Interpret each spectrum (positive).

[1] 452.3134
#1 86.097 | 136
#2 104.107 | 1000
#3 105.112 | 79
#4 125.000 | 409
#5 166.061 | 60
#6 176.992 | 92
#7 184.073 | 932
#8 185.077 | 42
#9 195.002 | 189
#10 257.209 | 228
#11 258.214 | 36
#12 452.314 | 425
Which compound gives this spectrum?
Best ion formula, uncertain: C22H47NO6P+. This spectrum alone may not be enough to confirm it. Observed at 6.0 min.
Fragment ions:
86.097 C5H12N+
104.107 C5H14NO+
125.000 C2H6O4P+
184.073 C5H15NO4P+
452.314 C22H47NO6P+ (precursor)

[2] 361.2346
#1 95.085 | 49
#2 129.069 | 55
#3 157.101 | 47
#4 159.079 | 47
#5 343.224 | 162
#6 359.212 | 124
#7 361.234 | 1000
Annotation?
Likely formula C20H34O4 ([M+Na]+, ion C20H34NaO4+). A better scan would help confirm this. Observed at 6.0 min.
Fragment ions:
95.085 C7H11+
129.069 C10H9+
157.101 C12H13+
159.079 C9H12NaO+
343.224 C20H32NaO3+ (H2O lost)
361.234 C20H34NaO4+ (precursor)

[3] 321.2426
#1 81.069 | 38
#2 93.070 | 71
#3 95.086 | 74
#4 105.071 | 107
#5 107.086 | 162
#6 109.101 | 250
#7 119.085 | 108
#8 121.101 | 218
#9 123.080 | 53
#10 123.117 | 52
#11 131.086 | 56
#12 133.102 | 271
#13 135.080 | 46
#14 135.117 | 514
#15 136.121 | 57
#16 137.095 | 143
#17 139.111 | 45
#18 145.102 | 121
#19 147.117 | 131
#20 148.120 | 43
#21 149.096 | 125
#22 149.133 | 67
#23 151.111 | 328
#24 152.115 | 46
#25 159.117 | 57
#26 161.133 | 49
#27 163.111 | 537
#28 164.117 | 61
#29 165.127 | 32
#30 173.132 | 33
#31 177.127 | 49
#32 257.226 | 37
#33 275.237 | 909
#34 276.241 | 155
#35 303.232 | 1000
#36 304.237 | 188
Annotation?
Tentatively 12,15-Epoxy-13,14-dimethyloctadeca-12,14,16-trienoic acid, CC=Cc1oc(CCCCCCCCCCC(=O)O)c(C)c1C or a related isomer (C20H32O3, [M+H]+). Observed at 6.0 min.
Candidates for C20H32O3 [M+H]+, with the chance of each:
12,15-Epoxy-13,14-dimethyloctadeca-12,14,16-trienoic acid, CC=Cc1oc(CCCCCCCCCCC(=O)O)c(C)c1C, p=56%
6-Oxocativic acid, CC1=CC(=O)C2C(C)(C)CCCC2(C)C1CCC(C)CC(=O)O, p=6%
not listed, p=38%
Fragment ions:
93.070 C7H9+
95.086 C7H11+
105.071 C8H9+
107.086 C8H11+
109.101 C8H13+
119.085 C9H11+
121.101 C9H13+
123.080 C8H11O+
123.117 C9H15+
131.086 C10H11+
133.102 C10H13+
135.080 C9H11O+
135.117 C10H15+
137.095 C9H13O+
139.111 C9H15O+
145.102 C11H13+
147.117 C11H15+
149.096 C10H13O+
149.133 C11H17+
151.111 C10H15O+
159.117 C12H15+
161.133 C12H17+
163.111 C11H15O+
177.127 C12H17O+
275.237 C19H31O+ (CH2O2 lost)
303.232 C20H31O2+ (H2O lost)

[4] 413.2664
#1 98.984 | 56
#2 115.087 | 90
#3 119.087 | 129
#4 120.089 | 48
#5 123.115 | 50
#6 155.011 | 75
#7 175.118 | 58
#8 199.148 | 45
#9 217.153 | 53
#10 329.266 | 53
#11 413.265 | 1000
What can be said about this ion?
Best ion formula, uncertain: C24H38NaO4+. A better scan would help confirm this. Observed at 6.1 min.

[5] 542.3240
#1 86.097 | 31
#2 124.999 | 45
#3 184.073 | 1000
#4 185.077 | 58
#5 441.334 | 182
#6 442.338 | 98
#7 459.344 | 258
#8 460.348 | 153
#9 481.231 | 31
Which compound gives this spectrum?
Likely formula C28H48NO7P ([M+H]+, ion C28H49NO7P+). Likely class: Glycerophospholipids. Observed at 6.1 min.
Fragment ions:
124.999 C2H6O4P+
184.073 C5H15NO4P+

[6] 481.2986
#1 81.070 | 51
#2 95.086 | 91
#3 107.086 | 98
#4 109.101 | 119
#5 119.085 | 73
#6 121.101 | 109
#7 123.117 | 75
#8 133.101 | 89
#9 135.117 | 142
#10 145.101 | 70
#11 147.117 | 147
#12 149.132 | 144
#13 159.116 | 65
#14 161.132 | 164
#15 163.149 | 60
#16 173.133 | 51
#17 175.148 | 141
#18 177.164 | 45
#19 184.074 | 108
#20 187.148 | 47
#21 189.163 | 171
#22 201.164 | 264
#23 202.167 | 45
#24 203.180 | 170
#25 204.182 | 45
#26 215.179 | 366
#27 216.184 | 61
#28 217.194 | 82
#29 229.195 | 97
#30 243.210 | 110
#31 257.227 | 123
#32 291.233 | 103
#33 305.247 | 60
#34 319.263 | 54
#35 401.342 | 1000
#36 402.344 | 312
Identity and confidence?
Likely formula C27H48O7S ([M+H-2H2O]+, ion C27H45O5S+). Likely class: Steroids and steroid derivatives. Observed at 6.1 min.
Fragment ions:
81.070 C6H9+
95.086 C7H11+
107.086 C8H11+
109.101 C8H13+
119.085 C9H11+
121.101 C9H13+
123.117 C9H15+
133.101 C10H13+
135.117 C10H15+
145.101 C11H13+
147.117 C11H15+
149.132 C11H17+
159.116 C12H15+
161.132 C12H17+
163.149 C12H19+
173.133 C13H17+
175.148 C13H19+
177.164 C13H21+
184.074 C9H12O4+•
187.148 C14H19+
189.163 C14H21+
201.164 C15H21+
203.180 C15H23+
215.179 C16H23+
229.195 C17H25+
243.210 C18H27+
257.227 C19H29+
291.233 C19H31O2+
305.247 C20H33O2+
319.263 C21H35O2+
401.342 C27H45O2+ (SO3 lost)

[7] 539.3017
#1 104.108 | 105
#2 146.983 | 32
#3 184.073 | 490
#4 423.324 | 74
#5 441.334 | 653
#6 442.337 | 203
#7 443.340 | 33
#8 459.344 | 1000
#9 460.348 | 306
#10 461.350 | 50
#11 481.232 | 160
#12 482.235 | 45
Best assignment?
Precursor loses SO3 to 459.344. By mass alone: 104.108 C5H14NO+. No formula scored well. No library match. Observed at 6.1 min.

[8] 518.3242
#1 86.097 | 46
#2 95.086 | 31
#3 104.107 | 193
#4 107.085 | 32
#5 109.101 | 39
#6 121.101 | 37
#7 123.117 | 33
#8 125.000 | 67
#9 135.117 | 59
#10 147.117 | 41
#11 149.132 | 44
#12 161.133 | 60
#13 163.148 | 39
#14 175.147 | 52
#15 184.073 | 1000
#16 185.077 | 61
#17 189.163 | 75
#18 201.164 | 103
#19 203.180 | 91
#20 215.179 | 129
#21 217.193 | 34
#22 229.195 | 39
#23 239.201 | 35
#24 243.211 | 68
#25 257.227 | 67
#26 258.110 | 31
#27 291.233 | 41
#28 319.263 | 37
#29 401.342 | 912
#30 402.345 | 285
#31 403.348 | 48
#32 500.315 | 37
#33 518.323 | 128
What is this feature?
By mass alone: 161.133 C12H17+, 135.117 C10H15+, 104.107 C5H14NO+. Commonly read as 104.107 (choline), though other structures fit. No formula scored well. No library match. Observed at 6.1 min.

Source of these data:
Source: Kyphosus vaigiensis
Acquired on: maXis
Preparation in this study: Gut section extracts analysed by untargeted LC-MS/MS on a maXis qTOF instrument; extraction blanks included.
Setting: wild-caught
Material: gut (foregut or midgut)
Treatment: wild diet
Data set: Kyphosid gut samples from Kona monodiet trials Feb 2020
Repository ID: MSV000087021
